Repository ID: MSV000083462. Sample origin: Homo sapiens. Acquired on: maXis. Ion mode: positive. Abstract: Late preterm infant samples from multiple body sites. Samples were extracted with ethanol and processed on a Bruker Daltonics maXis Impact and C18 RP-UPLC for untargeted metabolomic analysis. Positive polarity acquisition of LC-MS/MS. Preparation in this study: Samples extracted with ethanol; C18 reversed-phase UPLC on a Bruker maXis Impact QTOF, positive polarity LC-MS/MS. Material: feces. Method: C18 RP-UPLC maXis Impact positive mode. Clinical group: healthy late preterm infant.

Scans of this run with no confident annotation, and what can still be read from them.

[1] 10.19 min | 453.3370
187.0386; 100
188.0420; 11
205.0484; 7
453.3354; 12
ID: Tentative composition C28H46NaO3+.

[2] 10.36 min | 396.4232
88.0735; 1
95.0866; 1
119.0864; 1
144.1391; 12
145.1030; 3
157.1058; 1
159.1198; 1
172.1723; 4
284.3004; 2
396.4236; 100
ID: Likely formula C26H53NO ([M+H]+, ion C26H54NO+).

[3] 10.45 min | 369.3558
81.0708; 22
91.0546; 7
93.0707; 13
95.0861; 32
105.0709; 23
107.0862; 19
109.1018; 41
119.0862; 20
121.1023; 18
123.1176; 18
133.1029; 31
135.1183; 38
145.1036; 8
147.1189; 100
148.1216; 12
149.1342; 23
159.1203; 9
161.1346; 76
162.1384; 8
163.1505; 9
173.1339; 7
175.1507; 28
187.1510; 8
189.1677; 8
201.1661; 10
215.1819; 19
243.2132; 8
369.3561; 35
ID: Likely formula C27H48O2 ([M+H-2H2O]+, ion C27H45+). Class: Steroids and steroid derivatives. A better scan would help confirm this. (p = 0.74).
Ranked candidates for C27H48O2 [M+H-2H2O]+: 5-beta-cholestan-3-beta,6-beta-diol, CC(C)CCCC(C)C1CCC2C3CC(O)C4CC(O)CCC4(C)C3CCC12C, p=10% | CC(C)CCCC(C)C1CCC2C3CCC4CC(O)CC(O)C4(C)C3CCC12C, p=5% | 5beta-cholestane-3alpha,7alpha-diol, CC(C)CCCC(C)C1CCC2C3C(O)CC4CC(O)CCC4(C)C3CCC12C, p=4% | 5alpha-Hydroxycholesterol, CC(C)CCCC(C)C1CCC2C3CCC4(O)CC(O)CCC4(C)C3CCC12C, p=4% | something else, p=77%
Peaks: 369.3561: precursor | 243.2132: C18H27+ (C9H18 lost) | 215.1819: C16H23+ (C11H22 lost) | 201.1661: C15H21+ (C12H24 lost) | 173.1339: C13H17+ (C14H28 lost) | 149.1342: C11H17+ | 135.1183: C10H15+ | 133.1029: C10H13+ | 123.1176: C9H15+ | 121.1023: C9H13+ | 119.0862: C9H11+ | 109.1018: C8H13+ | 107.0862: C8H11+ | 105.0709: C8H9+ | 95.0861: C7H11+ | 93.0707: C7H9+ | 91.0546: C7H7+ | 81.0708: C6H9+

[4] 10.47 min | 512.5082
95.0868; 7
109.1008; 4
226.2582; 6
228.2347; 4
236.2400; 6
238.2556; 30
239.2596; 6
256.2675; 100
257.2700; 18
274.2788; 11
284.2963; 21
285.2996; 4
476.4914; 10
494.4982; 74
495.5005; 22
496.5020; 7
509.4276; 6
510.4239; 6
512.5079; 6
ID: The ion is C32H66NO3+.

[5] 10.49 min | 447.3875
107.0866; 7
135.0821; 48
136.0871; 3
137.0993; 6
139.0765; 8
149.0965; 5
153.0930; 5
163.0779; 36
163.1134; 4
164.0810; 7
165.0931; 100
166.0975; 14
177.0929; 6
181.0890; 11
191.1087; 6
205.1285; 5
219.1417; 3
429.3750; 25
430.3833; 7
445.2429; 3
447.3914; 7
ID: Likely formula C29H50O3 ([M+H]+, ion C29H51O3+). Much of the strong signal is not assigned to this ion.

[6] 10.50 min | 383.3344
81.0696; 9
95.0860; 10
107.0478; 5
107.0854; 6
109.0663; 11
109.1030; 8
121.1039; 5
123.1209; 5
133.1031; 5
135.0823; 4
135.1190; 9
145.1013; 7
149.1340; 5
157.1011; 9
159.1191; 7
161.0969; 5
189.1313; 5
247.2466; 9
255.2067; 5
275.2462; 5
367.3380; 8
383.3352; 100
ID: Likely formula C27H42O ([M+H]+, ion C27H43O+). Class: Steroids and steroid derivatives. (p = 0.80).
Ranked candidates for C27H46O3 [M+H-2H2O]+: 20,22-dihydroxycholesterol, CC(C)CCC(O)C(C)(O)C1CCC2C3CC=C4CC(O)CCC4(C)C3CCC21C, p=9% | 4beta,7alpha-dihydroxycholesterol, CC(C)CCCC(C)C1CCC2C3C(O)C=C4C(O)C(O)CCC4(C)C3CCC12C, p=8% | 7alpha,25-dihydroxycholesterol, CC(CCCC(C)(C)O)C1CCC2C3C(O)C=C4CC(O)CCC4(C)C3CCC12C, p=7% | something else, p=76%
Peaks: 383.3352: precursor | 161.0969: C11H13O+ | 157.1011: C12H13+ | 149.1340: C11H17+ | 145.1013: C11H13+ | 135.0823: C9H11O+ | 109.1030: C8H13+ | 109.0663: C7H9O+ | 107.0854: C8H11+ | 107.0478: C7H7O+ | 95.0860: C7H11+ | 81.0696: C6H9+

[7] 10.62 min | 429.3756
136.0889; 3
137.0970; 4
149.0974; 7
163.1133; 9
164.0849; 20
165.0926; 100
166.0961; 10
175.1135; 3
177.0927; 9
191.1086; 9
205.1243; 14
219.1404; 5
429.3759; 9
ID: Likely formula C29H48O2 ([M+H]+, ion C29H49O2+). Class: Prenol lipids. (p = 0.74).
Ranked candidates for C29H48O2 [M+H]+: C=C(C)CCCC(C)CCCC(C)CCCC1(C)CCc2c(C)c(O)c(C)c(C)c2O1, p=30% | C=C(C)C(CCC(C)CCCC(C)C)CCC1(C)CCc2c(C)c(O)c(C)c(C)c2O1, p=3% | something else, p=67%
Peaks: 429.3759: precursor | 219.1404: C14H19O2+ | 205.1243: C13H17O2+ | 191.1086: C12H15O2+ | 177.0927: C11H13O2+ | 165.0926: C10H13O2+ | 163.1133: C11H15O+ | 149.0974: C10H13O+ | 137.0970: C9H13O+

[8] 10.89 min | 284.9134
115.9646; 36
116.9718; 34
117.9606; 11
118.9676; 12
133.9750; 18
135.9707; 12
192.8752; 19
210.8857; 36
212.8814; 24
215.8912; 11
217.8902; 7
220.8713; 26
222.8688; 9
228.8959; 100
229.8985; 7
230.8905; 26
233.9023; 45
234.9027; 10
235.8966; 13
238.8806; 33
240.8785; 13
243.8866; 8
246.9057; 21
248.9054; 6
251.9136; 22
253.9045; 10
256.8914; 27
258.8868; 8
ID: Reads as inorganic or metal-containing ion. (p = 0.80)

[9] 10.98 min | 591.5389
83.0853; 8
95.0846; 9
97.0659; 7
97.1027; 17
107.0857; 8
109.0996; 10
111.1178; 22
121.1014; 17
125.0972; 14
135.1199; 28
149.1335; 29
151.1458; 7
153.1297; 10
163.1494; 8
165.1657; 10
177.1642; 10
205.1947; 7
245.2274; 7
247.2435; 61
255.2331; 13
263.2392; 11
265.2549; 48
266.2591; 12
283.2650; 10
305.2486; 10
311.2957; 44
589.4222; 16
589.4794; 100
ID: Tentative composition C38H71O4+. (p = 0.62).
Peaks: 311.2957: C20H39O2+ | 305.2486: C20H33O2+ | 283.2650: C18H35O2+ | 265.2549: C18H33O+ | 263.2392: C18H31O+ | 255.2331: C16H31O2+ | 247.2435: C18H31+ | 245.2274: C18H29+ | 205.1947: C15H25+ | 177.1642: C13H21+ | 165.1657: C12H21+ | 163.1494: C12H19+ | 149.1335: C11H17+ | 125.0972: C8H13O+ | 121.1014: C9H13+ | 111.1178: C8H15+ | 109.0996: C8H13+ | 107.0857: C8H11+ | 97.1027: C7H13+ | 97.0659: C6H9O+ | 95.0846: C7H11+ | 83.0853: C6H11+

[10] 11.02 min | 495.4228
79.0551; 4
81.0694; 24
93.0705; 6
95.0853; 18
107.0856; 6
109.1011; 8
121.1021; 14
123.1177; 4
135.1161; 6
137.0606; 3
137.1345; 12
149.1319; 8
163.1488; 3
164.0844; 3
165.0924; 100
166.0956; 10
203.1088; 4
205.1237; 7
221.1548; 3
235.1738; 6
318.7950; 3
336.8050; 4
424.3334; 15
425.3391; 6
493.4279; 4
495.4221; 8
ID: Tentative formulas, best first: C34H55O2+ 0.54. If C34H55O2+: peaks explained: 205.1237 C13H17O2+, 203.1088 C13H15O2+, 165.0924 C10H13O2+, 149.1319 C11H17+, 135.1161 C10H15+, 123.1177 C9H15+, 121.1021 C9H13+, 109.1011 C8H13+, 107.0856 C8H11+, 95.0853 C7H11+, 93.0705 C7H9+, 81.0694 C6H9+, 79.0551 C6H7+. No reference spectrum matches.

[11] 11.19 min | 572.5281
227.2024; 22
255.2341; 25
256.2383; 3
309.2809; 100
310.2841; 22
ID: Tentative composition C34H70NO5+. Another ion of the same compound would help confirm this. (p = 0.74).
Peaks: 309.2809: C20H37O2+ | 255.2341: C16H31O2+ | 227.2024: C14H27O2+

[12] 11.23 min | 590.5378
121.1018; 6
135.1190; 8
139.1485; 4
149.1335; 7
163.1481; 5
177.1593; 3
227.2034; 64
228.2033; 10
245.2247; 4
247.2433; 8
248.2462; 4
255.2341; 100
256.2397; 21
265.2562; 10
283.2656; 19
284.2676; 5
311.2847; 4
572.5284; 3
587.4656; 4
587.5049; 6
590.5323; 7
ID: Likely formula C34H68O6 ([M+NH4]+, ion C34H72NO6+). (p = 0.72).
Ranked candidates for C34H68O6 [M+NH4]+: CCCCCCCCCCCCCC(=O)OCCOCCOCCOCCOCCCCCCCCCCCC (in silico), p=9% | dodecyl 4-[2-[2-(2-dodecoxyethoxy)ethoxy]ethoxy]butanoate, CCCCCCCCCCCCOCCOCCOCCOCCCC(=O)OCCCCCCCCCCCC, p=3% | something else, p=88%
Peaks: 590.5323: precursor | 283.2656: C18H35O2+ | 255.2341: C16H31O2+ | 247.2433: C18H31+ | 245.2247: C18H29+ | 163.1481: C12H19+ | 149.1335: C11H17+ | 121.1018: C9H13+

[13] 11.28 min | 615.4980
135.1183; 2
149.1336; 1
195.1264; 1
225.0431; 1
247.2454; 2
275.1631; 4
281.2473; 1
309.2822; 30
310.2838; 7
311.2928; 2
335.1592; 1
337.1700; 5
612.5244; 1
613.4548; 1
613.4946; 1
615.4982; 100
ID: Low-mass fragments fit 135.1183 C10H15+. Tentative formulas, best first: C34H67N2O7+ 0.11. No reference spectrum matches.

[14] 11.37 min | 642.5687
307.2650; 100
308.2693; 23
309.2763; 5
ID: Tentative composition C38H76NO6+. (p = 0.73).
Ranked candidates for C38H72O6 [M+NH4]+: CCCCCC=CCC=CCCCCCCCC(=O)OCCOCCOCCOCCOCCCCCCCCCCCC (in silico), p=10% | something else, p=90%
Peaks: 309.2763: C20H37O2+ | 307.2650: C20H35O2+

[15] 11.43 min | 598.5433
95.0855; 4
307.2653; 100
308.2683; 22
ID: Tentative composition C36H72NO5+.
Peaks: 307.2653: C20H35O2+
